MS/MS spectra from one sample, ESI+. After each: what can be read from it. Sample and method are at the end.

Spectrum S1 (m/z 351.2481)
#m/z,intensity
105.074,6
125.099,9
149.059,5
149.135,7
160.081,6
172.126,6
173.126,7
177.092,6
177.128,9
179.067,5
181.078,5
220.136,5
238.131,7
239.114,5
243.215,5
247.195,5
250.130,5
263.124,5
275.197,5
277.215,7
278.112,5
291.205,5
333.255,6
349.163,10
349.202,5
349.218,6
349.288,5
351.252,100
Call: Best ion formula, uncertain: C21H35O4+. This scan alone may not settle the call. RT 5.7 min.

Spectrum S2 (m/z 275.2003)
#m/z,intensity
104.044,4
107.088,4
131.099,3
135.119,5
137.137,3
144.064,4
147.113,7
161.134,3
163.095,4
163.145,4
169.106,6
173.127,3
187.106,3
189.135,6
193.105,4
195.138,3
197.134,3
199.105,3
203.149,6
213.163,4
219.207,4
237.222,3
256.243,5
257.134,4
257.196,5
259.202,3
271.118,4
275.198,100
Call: Best ion formula, uncertain: C18H27O2+. This scan alone may not settle the call. RT 5.7 min.

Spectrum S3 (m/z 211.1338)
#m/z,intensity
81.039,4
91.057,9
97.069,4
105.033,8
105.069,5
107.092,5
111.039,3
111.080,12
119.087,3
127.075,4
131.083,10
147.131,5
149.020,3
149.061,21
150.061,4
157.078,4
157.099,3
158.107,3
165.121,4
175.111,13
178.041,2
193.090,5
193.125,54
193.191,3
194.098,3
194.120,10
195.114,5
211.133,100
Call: Best ion formula, uncertain: C12H19O3+. RT 5.7 min.

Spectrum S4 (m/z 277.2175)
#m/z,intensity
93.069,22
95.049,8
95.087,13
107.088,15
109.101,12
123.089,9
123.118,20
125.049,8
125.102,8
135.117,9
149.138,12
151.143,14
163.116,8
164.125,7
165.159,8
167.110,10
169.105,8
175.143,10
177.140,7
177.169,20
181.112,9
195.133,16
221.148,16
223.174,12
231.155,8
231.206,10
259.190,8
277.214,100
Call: Best ion formula, uncertain: C18H29O2+. RT 5.7 min.

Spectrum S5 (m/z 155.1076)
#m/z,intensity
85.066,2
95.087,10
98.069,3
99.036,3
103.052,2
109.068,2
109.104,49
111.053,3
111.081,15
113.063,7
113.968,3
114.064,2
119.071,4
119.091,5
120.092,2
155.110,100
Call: Precursor loses CH2O2 to 109.104, C2H4O2 to 95.087. Small ions: 95.087 C7H11+. RT 5.7 min.

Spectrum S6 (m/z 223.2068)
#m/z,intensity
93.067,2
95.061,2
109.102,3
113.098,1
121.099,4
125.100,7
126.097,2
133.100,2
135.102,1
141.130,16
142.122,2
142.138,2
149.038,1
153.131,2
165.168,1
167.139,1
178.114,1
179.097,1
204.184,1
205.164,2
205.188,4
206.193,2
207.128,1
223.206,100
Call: Composition C15H27O+; not identified further. This scan alone may not settle the call. RT 5.7 min.

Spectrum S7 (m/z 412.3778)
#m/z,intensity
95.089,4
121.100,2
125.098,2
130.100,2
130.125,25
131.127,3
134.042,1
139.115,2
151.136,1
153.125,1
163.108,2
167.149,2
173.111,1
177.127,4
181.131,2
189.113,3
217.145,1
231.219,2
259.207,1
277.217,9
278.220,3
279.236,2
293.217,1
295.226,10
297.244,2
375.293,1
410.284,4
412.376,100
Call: Best ion formula, uncertain: C25H50NO3+. This scan alone may not settle the call. RT 5.7 min.

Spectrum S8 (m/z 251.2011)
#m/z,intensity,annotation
83.088,2,
91.053,2,C7H7+
95.087,6,C7H11+
97.101,6,C7H13+
107.088,3,
109.103,7,C8H13+
121.103,6,C9H13+
123.116,5,C9H15+
125.098,30,
126.101,3,
135.080,3,C9H11O+
135.115,5,
137.135,3,
149.135,2,
151.116,2,
153.093,3,C9H13O2+ (C7H14 lost)
163.111,2,C11H15O+ (C5H12O lost)
167.108,4,C10H15O2+ (C6H12 lost)
181.125,2,
191.184,2,
195.136,3,C12H19O2+ (C4H8 lost)
205.196,13,C15H25+ (CH2O2 lost)
206.197,2,
215.183,7,
223.205,7,C15H27O+ (CO lost)
233.191,16,C16H25O+ (H2O lost)
234.194,2,
251.201,100,precursor
Call: Composition C16H27O2+; not identified further. RT 5.8 min.

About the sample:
Sample origin: Homo sapiens
Acquired on: maXis
Study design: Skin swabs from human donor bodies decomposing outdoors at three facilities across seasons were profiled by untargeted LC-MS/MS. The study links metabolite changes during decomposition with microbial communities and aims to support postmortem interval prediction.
Clinical group: deceased
Material: skin swab
Method: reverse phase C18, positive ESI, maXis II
Extract: 80% methanol
Treatment: decomposition of donor body outdoors
Title: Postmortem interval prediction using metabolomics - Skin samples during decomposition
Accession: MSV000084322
